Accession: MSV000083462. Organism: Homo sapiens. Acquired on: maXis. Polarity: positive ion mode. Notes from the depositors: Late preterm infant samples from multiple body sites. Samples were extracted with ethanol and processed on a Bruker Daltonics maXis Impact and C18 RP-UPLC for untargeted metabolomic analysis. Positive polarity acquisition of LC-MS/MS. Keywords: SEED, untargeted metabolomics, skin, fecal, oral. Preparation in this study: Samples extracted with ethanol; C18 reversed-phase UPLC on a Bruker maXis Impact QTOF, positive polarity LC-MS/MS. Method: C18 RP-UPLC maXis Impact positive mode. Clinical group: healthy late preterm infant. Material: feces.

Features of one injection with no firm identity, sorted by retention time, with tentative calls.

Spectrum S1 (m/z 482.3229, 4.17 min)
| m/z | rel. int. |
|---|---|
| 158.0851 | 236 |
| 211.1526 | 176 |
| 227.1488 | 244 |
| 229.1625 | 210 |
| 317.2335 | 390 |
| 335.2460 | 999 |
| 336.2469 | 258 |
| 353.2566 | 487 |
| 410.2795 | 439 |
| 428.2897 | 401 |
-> Losses from the precursor: 3 H2O to 428.2897. No confident formula. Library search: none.

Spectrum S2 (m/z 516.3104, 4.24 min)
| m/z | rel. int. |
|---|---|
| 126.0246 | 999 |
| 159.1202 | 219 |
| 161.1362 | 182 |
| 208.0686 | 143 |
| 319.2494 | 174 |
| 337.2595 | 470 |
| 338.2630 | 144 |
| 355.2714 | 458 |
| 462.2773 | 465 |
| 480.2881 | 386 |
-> Losses from the precursor: 2 H2O to 480.2881, 3 H2O to 462.2773. No confident formula. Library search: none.

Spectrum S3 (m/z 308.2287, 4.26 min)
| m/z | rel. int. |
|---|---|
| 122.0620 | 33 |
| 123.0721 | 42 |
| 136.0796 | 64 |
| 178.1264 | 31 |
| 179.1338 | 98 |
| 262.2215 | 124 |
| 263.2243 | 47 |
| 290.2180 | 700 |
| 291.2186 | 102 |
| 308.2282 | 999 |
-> Losses from the precursor: H2O to 290.2180, CH2O2 to 262.2215. No confident formula. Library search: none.

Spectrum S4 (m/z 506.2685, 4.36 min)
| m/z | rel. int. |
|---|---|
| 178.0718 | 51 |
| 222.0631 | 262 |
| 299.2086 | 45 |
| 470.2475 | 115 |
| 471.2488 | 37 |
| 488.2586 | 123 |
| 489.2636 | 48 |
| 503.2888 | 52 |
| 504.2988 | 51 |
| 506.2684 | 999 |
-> Losses from the precursor: H2O to 488.2586, 2 H2O to 470.2475. Candidate ion formulas, none certain: C26H40N3O5S+ 0.14. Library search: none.

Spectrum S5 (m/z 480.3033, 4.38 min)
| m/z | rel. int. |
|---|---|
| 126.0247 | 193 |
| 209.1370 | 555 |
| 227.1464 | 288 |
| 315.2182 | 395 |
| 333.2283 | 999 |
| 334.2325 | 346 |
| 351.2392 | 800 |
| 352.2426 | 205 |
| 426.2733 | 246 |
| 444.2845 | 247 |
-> Losses from the precursor: 2 H2O to 444.2845, 3 H2O to 426.2733. No confident formula. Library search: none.

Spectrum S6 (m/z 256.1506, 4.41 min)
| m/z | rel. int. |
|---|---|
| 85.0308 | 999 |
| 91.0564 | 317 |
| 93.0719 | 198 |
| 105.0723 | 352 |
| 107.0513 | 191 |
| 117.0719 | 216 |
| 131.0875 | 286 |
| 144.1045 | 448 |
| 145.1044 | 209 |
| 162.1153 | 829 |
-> By mass alone: 93.0719 C7H9+. No confident formula. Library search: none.

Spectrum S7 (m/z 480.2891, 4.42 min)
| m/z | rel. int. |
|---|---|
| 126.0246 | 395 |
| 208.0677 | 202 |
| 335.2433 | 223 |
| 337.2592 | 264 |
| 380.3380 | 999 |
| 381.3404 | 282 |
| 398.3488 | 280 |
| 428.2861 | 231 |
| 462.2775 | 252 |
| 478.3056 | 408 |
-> Losses from the precursor: H2O to 462.2775. No confident formula. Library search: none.

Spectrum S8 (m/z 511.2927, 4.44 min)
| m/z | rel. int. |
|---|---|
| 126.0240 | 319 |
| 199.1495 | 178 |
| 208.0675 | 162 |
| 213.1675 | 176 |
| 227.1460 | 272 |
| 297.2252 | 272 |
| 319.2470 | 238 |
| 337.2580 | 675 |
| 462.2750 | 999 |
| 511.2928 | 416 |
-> No confident formula. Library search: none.

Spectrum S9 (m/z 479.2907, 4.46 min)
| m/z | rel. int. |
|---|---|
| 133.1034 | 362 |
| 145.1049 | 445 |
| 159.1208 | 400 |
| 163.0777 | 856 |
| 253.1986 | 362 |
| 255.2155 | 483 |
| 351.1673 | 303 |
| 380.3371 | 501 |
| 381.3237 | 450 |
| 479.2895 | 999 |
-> No confident formula. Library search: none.

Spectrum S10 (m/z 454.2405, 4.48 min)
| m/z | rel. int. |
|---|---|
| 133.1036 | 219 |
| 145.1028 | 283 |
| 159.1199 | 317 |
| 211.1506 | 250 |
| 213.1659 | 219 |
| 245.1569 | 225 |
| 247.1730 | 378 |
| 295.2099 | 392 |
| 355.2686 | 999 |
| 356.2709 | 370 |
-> No confident formula. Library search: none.

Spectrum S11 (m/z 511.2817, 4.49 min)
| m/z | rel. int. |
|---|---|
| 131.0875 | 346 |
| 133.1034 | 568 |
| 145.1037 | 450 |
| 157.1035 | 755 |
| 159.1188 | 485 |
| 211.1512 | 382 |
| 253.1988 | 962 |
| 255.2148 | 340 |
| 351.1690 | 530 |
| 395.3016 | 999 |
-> Candidate ion formulas, none certain: C26H43N2O6S+ 0.14. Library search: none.

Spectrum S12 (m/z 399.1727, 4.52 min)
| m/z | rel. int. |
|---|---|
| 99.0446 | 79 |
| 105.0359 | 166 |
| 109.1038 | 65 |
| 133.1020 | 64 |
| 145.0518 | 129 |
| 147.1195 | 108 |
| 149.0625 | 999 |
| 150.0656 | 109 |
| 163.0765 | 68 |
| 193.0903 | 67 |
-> Candidate ion formulas, none certain: C22H24FN2O4+ 0.17. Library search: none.

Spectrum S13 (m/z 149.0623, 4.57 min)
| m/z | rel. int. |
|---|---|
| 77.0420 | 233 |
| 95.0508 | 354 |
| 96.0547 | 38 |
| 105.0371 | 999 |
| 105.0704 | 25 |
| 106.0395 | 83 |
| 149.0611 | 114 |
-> Candidate ion formulas, none certain: C6H13O2S+ 0.40. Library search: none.

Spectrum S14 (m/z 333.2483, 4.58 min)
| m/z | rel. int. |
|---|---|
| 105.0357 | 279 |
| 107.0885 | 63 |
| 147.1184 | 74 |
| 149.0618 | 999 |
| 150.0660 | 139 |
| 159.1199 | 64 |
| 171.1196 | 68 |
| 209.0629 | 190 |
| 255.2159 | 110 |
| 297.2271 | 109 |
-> Losses from the precursor: 2 H2O to 297.2271. Candidate ion formulas, none certain: C18H37O3S+ 0.34. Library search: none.

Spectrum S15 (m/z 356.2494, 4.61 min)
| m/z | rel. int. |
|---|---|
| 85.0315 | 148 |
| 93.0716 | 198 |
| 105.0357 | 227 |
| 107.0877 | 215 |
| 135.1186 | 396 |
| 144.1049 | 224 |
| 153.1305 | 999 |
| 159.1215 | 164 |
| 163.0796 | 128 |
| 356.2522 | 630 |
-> By mass alone: 135.1186 C10H15+, 107.0877 C8H11+, 93.0716 C7H9+. No confident formula. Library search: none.

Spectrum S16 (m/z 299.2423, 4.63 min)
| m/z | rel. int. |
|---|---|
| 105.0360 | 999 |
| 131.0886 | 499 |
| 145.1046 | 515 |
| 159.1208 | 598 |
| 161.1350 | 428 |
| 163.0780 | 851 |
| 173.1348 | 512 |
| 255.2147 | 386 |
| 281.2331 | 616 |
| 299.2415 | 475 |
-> Losses from the precursor: H2O to 281.2331. No confident formula. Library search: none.

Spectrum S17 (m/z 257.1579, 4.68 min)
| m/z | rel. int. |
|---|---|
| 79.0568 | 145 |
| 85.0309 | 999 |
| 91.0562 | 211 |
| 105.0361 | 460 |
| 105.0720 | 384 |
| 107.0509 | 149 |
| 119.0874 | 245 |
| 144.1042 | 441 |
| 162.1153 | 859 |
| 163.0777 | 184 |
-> No confident formula. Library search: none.

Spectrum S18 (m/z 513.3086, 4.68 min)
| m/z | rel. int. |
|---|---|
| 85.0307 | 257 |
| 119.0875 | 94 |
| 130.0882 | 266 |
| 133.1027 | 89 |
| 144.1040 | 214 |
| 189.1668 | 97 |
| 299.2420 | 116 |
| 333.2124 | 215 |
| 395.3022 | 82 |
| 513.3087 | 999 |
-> By mass alone: 144.1040 C7H14NO2+, 130.0882 C6H12NO2+. No confident formula. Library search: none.

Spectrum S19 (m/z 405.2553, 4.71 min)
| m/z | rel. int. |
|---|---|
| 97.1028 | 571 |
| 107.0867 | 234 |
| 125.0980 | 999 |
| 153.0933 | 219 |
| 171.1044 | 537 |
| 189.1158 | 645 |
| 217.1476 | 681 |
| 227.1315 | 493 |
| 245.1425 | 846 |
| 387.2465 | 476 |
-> Losses from the precursor: H2O to 387.2465. By mass alone: 125.0980 C8H13O+, 107.0867 C8H11+, 97.1028 C7H13+. No confident formula. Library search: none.

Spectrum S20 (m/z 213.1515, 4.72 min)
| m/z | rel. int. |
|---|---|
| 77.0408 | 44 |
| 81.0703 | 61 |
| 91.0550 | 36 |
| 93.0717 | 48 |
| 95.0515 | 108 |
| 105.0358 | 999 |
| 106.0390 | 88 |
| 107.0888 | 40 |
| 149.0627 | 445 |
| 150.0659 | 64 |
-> Composition C12H21O3+; not identified further. This scan alone may not settle the call. Some main peaks are unassigned, so the spectrum may be mixed.

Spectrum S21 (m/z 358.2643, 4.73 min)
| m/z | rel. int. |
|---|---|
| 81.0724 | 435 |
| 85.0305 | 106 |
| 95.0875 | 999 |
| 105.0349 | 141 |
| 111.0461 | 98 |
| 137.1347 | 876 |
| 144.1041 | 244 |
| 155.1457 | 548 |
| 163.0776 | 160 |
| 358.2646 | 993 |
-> By mass alone: 144.1041 C7H14NO2+, 137.1347 C10H17+, 111.0461 C6H7O2+, 95.0875 C7H11+, 85.0305 C4H5O2+. No confident formula. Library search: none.

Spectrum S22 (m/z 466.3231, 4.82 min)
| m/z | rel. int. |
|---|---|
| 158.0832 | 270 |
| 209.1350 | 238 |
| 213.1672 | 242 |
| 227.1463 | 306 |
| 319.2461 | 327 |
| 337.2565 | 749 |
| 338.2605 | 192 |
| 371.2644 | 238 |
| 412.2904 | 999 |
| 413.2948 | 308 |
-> Likely glycocholic acid, CC(CCC(=O)NCC(=O)O)C1CCC2C3C(O)CC4CC(O)CCC4(C)C3CC(O)C12C (C26H43NO6, [M+H]+).
Peaks: 158.0832: C7H12NO3+; 209.1350: C16H17+; 412.2904: C26H38NO3+ (loss of 3 H2O)
Chance of each structure for C26H43NO6 [M+H]+: glycocholic acid, CC(CCC(=O)NCC(=O)O)C1CCC2C3C(O)CC4CC(O)CCC4(C)C3CC(O)C12C, p=0.89; other, p=0.11

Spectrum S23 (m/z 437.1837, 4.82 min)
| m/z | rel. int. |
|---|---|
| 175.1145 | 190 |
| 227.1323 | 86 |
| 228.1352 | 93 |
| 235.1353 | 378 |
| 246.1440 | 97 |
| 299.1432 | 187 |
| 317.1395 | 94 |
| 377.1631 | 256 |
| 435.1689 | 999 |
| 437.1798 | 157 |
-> Best ion formula, uncertain: C20H30NaO9+. This scan alone may not settle the call. Some main peaks are unassigned, so the spectrum may be mixed.

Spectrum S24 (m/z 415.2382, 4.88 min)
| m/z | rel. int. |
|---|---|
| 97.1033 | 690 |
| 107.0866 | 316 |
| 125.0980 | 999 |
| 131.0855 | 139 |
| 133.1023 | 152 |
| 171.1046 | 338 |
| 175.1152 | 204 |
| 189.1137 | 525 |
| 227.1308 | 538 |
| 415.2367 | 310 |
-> Best ion formula, uncertain: C21H35O8+. This scan alone may not settle the call.
Peaks: 107.0866: C8H11+; 125.0980: C8H13O+; 131.0855: C10H11+; 133.1023: C10H13+; 189.1137: C9H17O4+; 227.1308: C12H19O4+; 415.2367: precursor

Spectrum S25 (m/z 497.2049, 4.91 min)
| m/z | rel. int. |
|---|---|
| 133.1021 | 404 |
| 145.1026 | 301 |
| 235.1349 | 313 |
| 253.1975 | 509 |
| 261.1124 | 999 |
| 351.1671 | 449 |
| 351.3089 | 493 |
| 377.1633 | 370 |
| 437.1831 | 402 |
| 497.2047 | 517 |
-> Best ion formula, uncertain: C22H34NaO11+. This scan alone may not settle the call.
Peaks: 133.1021: C10H13+; 145.1026: C11H13+; 235.1349: C14H19O3+; 253.1975: C19H25+; 377.1633: C20H25O7+; 497.2047: precursor

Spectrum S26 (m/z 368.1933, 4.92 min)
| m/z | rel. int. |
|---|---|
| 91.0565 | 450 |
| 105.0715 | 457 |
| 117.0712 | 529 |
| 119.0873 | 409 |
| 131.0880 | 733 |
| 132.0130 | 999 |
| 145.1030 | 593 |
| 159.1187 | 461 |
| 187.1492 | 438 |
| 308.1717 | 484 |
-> Ion C19H30NO4S+, likely [M+H]+ of C19H29NO4S; structure open. This scan alone may not settle the call.
Peaks: 91.0565: C4H11S+; 105.0715: C8H9+; 117.0712: C9H9+; 131.0880: C7H15S+; 132.0130: C4H6NO2S+; 187.1492: C14H19+; 308.1717: C17H26NO2S+ (loss of C2H4O2)

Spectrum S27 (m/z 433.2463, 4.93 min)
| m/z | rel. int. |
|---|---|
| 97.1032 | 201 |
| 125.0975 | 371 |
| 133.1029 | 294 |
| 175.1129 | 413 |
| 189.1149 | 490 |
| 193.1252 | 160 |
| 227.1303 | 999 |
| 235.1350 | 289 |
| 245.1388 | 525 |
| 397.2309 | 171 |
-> Best ion formula, uncertain: C21H37O9+.
Peaks: 97.1032: C7H13+; 125.0975: C8H13O+; 133.1029: C10H13+; 175.1129: C12H15O+; 227.1303: C12H19O4+; 235.1350: C14H19O3+; 245.1388: C12H21O5+

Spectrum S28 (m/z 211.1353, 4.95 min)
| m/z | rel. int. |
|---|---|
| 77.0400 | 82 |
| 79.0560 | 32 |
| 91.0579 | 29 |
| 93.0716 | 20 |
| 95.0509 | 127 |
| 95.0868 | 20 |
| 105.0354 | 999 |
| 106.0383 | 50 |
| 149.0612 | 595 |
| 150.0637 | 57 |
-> Best ion formula, uncertain: C12H19O3+. This scan alone may not settle the call.
Peaks: 77.0400: C6H5+; 95.0509: C6H7O+; 105.0354: C7H5O+; 149.0612: C9H9O2+ (loss of C3H10O)

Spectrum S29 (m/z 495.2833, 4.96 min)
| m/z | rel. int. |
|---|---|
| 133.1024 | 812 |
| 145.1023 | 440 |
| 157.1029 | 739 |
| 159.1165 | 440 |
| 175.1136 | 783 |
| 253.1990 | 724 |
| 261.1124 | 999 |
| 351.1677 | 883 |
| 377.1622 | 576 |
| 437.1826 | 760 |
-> Best ion formula, uncertain: C27H44O6P+.
Peaks: 133.1024: C10H13+; 145.1023: C11H13+; 157.1029: C12H13+; 159.1165: C12H15+; 175.1136: C12H15O+

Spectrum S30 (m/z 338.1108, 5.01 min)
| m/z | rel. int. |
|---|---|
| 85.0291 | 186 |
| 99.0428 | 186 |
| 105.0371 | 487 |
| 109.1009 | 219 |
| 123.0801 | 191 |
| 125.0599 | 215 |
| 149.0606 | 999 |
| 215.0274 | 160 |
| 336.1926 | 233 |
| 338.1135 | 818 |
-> Tentatively Diethylene glycol dibenzoate, O=C(OCCOCCOC(=O)c1ccccc1)c1ccccc1 (C18H18O5, [M+Na]+). The selected precursor is its M+1 isotope peak.

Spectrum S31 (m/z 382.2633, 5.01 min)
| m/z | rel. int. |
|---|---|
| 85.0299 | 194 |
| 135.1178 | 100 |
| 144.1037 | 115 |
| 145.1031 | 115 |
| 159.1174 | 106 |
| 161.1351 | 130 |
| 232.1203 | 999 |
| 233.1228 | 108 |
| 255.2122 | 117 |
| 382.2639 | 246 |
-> Best ion formula, uncertain: C21H36NO5+. This scan alone may not settle the call.
Peaks: 85.0299: C4H5O2+; 135.1178: C10H15+; 144.1037: C7H14NO2+; 145.1031: C11H13+; 159.1174: C12H15+; 232.1203: C10H18NO5+; 255.2122: C19H27+; 382.2639: precursor

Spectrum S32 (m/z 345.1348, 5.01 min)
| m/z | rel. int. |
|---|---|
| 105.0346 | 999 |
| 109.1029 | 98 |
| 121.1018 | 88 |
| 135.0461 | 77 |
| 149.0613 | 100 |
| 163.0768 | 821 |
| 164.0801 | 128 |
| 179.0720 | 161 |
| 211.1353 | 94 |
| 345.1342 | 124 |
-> By mass alone: 109.1029 C8H13+. No confident formula. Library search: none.

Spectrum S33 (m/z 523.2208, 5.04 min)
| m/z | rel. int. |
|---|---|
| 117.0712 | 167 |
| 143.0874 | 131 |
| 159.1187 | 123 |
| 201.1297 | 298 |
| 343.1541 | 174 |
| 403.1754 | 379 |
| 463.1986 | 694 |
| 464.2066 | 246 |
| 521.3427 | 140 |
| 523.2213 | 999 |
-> Best ion formula, uncertain: C24H36NaO11+. This scan alone may not settle the call.
Peaks: 117.0712: C9H9+; 143.0874: C11H11+; 159.1187: C12H15+; 201.1297: C14H17O+; 343.1541: C18H24NaO5+; 523.2213: precursor

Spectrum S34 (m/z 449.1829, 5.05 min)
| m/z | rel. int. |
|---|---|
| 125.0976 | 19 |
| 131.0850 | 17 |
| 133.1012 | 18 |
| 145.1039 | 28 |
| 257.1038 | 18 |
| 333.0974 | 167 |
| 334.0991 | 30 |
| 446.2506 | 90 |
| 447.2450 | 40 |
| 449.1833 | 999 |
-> Best ion formula, uncertain: C21H30NaO9+.
Peaks: 125.0976: C8H13O+; 133.1012: C10H13+; 257.1038: C12H17O6+; 333.0974: C15H18NaO7+; 449.1833: precursor
